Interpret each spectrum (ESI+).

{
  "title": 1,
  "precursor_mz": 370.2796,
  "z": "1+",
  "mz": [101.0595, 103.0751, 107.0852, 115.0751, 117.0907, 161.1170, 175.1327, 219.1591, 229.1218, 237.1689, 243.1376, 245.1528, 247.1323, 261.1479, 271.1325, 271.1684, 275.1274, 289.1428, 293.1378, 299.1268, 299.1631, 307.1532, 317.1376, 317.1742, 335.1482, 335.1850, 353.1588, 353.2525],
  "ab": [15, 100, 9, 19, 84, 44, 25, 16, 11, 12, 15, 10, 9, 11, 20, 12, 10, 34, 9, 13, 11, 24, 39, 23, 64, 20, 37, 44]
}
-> Ion C17H40NO7+, likely [M+NH4]+ of C17H36O7; structure open. It comes off at 5.6 min.

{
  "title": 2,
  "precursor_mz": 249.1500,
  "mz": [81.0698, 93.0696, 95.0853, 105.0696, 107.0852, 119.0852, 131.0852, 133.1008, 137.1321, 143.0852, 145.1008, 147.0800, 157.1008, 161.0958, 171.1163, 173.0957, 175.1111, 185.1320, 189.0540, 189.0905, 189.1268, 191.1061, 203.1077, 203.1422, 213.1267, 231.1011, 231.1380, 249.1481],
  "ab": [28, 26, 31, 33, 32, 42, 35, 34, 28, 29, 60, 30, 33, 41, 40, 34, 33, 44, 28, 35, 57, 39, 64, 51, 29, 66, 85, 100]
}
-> Mass differences fit C2H6O to 203.1077. Fragments with one fitting formula: 171.1163 C13H15+, 157.1008 C12H13+, 143.0852 C11H11+, 137.1321 C10H17+, 131.0852 C10H11+, 119.0852 C9H11+, 107.0852 C8H11+, 105.0696 C8H9+, 95.0853 C7H11+, 93.0696 C7H9+, 81.0698 C6H9+. It comes off at 5.6 min.

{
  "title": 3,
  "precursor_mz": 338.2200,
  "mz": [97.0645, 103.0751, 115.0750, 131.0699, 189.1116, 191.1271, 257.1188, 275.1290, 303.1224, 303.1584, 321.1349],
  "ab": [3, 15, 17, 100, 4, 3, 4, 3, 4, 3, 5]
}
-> Fragments with one fitting formula: 131.0699 C6H11O3+, 115.0750 C6H11O2+, 103.0751 C5H11O2+. It comes off at 5.6 min.

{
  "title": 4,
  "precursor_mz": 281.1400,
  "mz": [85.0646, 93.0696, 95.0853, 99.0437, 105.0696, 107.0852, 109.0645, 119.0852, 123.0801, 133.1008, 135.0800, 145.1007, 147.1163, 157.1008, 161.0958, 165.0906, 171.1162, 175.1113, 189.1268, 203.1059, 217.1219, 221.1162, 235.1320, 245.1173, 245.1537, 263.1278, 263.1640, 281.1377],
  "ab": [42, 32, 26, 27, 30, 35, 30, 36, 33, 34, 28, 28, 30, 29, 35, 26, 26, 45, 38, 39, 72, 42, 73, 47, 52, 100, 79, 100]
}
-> Fragments with one fitting formula: 171.1162 C13H15+, 157.1008 C12H13+, 147.1163 C11H15+, 135.0800 C9H11O+, 123.0801 C8H11O+, 119.0852 C9H11+, 109.0645 C7H9O+, 107.0852 C8H11+, 105.0696 C8H9+, 99.0437 C5H7O2+, 95.0853 C7H11+, 93.0696 C7H9+, 85.0646 C5H9O+. It comes off at 5.7 min.

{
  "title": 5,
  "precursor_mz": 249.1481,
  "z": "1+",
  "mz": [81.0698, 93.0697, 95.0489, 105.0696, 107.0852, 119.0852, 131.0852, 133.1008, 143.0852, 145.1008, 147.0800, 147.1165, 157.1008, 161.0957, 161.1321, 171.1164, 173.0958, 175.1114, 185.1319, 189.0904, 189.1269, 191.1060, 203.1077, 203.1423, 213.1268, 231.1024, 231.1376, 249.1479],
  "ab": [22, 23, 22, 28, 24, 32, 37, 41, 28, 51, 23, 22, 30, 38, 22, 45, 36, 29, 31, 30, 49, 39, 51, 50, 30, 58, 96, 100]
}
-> Ion C15H21O3+, likely [M+H]+ of C15H20O3; structure open. (p = 0.85). It comes off at 5.7 min.
Ranked candidates for C15H20O3 [M+H]+: parthenolide, C=C1C(=O)OC2C1CCC(C)=CCCC1(C)OC21 (0.44) | C=C1C(=O)OC2CC(C)C(CCC(C)=O)=CCC12 (0.05) | C=C1C(=O)OC2CC3(C)C(CCC(C)=O)C3CC12 (0.04) | something else (0.47)
Peak assignments: 81.0698 = C6H9+ | 93.0697 = C7H9+ | 95.0489 = C6H7O+ | 105.0696 = C8H9+ | 107.0852 = C8H11+ | 119.0852 = C9H11+ | 131.0852 = C10H11+ | 143.0852 = C11H11+ | 147.0800 = C10H11O+ | 147.1165 = C11H15+ | 157.1008 = C12H13+ | 161.0957 = C11H13O+ | 161.1321 = C12H17+ | 171.1164 = C13H15+ | 173.0958 = C12H13O+ | 175.1114 = C12H15O+ | 185.1319 = C14H17+ | 189.0904 = C12H13O2+ | 189.1269 = C13H17O+ | 191.1060 = C12H15O2+ | 203.1423 = C14H19O+ | 213.1268 = C15H17O+ | 231.1376 = C15H19O2+ | 249.1479 = C15H21O3+ (precursor)

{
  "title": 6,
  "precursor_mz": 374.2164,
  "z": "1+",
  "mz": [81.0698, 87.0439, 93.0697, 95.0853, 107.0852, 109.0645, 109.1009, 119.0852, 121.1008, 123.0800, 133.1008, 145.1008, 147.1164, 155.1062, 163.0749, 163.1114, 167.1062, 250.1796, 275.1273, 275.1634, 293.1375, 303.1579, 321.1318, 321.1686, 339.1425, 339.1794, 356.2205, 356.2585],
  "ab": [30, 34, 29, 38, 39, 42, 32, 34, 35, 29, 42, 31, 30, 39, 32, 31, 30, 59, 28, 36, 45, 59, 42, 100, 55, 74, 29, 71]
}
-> Tentative composition C18H32NO7+. This ion alone may not settle the call. (p = 0.80). It comes off at 5.8 min.
Peak assignments: 81.0698 = C6H9+ | 87.0439 = C4H7O2+ | 93.0697 = C7H9+ | 95.0853 = C7H11+ | 107.0852 = C8H11+ | 109.0645 = C7H9O+ | 109.1009 = C8H13+ | 119.0852 = C9H11+ | 123.0800 = C8H11O+ | 147.1164 = C11H15+ | 155.1062 = C9H15O2+ | 163.0749 = C10H11O2+ | 163.1114 = C11H15O+ | 167.1062 = C10H15O2+ | 250.1796 = C15H24NO2+ | 275.1273 = C16H19O4+ | 275.1634 = C17H23O3+ | 293.1375 = C16H21O5+ | 303.1579 = C18H23O4+ | 321.1686 = C18H25O5+ | 339.1794 = C18H27O6+

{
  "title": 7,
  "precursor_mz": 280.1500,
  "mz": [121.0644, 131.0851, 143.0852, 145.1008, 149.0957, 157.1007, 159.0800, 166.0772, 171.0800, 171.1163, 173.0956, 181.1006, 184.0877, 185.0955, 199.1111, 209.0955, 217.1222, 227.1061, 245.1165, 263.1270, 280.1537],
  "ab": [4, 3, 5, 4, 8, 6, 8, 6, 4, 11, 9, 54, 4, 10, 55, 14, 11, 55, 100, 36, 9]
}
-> No annotation. It comes off at 5.8 min.

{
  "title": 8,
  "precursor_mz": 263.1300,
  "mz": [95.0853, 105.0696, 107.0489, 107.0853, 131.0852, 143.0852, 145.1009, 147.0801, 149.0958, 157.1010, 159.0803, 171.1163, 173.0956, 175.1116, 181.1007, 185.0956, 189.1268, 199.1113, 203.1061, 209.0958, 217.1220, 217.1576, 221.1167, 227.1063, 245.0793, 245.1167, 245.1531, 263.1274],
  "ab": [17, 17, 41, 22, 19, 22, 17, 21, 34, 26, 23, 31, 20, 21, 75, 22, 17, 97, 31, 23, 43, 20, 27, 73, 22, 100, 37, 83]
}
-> Tentative composition C15H19O4+. (p = 0.80). It comes off at 6.0 min.
Peak assignments: 95.0853 = C7H11+ | 105.0696 = C8H9+ | 107.0489 = C7H7O+ | 107.0853 = C8H11+ | 131.0852 = C10H11+ | 143.0852 = C11H11+ | 147.0801 = C10H11O+ | 149.0958 = C10H13O+ | 157.1010 = C12H13+ | 159.0803 = C11H11O+ | 171.1163 = C13H15+ | 173.0956 = C12H13O+ | 175.1116 = C12H15O+ | 181.1007 = C14H13+ | 185.0956 = C13H13O+ | 189.1268 = C13H17O+ | 199.1113 = C14H15O+ | 203.1061 = C13H15O2+ | 209.0958 = C15H13O+ | 217.1220 = C14H17O2+ | 221.1167 = C13H17O3+ | 227.1063 = C15H15O2+ | 245.1167 = C15H17O3+ | 263.1274 = C15H19O4+ (precursor)
